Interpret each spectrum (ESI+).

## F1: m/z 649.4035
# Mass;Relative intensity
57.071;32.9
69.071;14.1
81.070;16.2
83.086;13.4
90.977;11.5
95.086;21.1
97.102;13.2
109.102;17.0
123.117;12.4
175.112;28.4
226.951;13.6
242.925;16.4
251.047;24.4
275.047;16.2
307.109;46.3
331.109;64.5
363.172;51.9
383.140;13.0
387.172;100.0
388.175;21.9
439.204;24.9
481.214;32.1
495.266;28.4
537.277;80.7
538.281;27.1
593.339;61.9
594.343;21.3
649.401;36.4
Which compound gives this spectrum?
Ion formula probably C40H58O5P+. Elutes at 14.4 min.
Peak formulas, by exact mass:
m/z 57.071 C4H9+
m/z 69.071 C5H9+
m/z 81.070 C6H9+
m/z 83.086 C6H11+
m/z 95.086 C7H11+
m/z 97.102 C7H13+
m/z 109.102 C8H13+
m/z 123.117 C9H15+
m/z 175.112 C12H15O+
m/z 251.047 C12H12O4P+
m/z 275.047 C14H12O4P+
m/z 307.109 C16H20O4P+
m/z 331.109 C18H20O4P+
m/z 363.172 C20H28O4P+
m/z 383.140 C22H24O4P+
m/z 387.172 C22H28O4P+
m/z 439.204 C26H32O4P+
m/z 481.214 C28H34O5P+ (C12H24 lost)
m/z 495.266 C30H40O4P+ (C10H18O lost)
m/z 537.277 C32H42O5P+ (C8H16 lost)
m/z 593.339 C36H50O5P+ (C4H8 lost)
m/z 649.401 precursor

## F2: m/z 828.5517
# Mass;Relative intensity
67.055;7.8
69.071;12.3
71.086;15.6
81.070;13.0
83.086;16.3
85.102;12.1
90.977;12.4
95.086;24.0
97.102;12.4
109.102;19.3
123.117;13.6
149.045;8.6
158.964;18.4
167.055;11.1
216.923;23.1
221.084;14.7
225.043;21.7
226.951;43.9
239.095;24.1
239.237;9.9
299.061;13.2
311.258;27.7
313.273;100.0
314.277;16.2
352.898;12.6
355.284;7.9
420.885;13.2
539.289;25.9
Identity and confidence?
Fragments with one fitting formula: 123.117 C9H15+, 109.102 C8H13+, 97.102 C7H13+, 95.086 C7H11+, 85.102 C6H13+, 83.086 C6H11+, 81.070 C6H9+, 71.086 C5H11+, 69.071 C5H9+, 67.055 C5H7+. Elutes at 14.4 min.

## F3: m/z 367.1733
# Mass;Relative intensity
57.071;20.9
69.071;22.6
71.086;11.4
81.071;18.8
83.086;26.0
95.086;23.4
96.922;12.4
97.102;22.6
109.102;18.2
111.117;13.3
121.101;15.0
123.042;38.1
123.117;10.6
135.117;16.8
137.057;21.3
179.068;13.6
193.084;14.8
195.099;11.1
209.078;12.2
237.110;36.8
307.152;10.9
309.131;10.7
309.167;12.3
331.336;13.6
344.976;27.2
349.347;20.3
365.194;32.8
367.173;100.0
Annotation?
Ion formula probably C17H28NaO7+. The call may need more than this one scan. Elutes at 14.4 min.
Peak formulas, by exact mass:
m/z 57.071 C4H9+
m/z 69.071 C5H9+
m/z 71.086 C5H11+
m/z 81.071 C6H9+
m/z 83.086 C6H11+
m/z 95.086 C7H11+
m/z 97.102 C7H13+
m/z 109.102 C8H13+
m/z 111.117 C8H15+
m/z 121.101 C9H13+
m/z 123.042 C5H8NaO2+
m/z 123.117 C9H15+
m/z 135.117 C10H15+
m/z 137.057 C6H10NaO2+
m/z 179.068 C8H12NaO3+ (C9H16O4 lost)
m/z 193.084 C9H14NaO3+ (C8H14O4 lost)
m/z 195.099 C9H16NaO3+ (C8H12O4 lost)
m/z 209.078 C9H14NaO4+ (C8H14O3 lost)
m/z 237.110 C11H18NaO4+ (C6H10O3 lost)
m/z 307.152 C15H24NaO5+ (C2H4O2 lost)
m/z 309.131 C14H22NaO6+ (C3H6O lost)
m/z 309.167 C15H26NaO5+ (C2H2O2 lost)
m/z 367.173 precursor

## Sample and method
Listed for the study as a whole: Synechococcus, environmental samples
MS platform: Q Exactive HF-X
Preparation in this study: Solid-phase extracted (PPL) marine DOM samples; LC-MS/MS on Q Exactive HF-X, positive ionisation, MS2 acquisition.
Method: positive mode, MS2, Q Exactive HF-X
Title: DOM Interlab-LCMS 2021 - lab 18
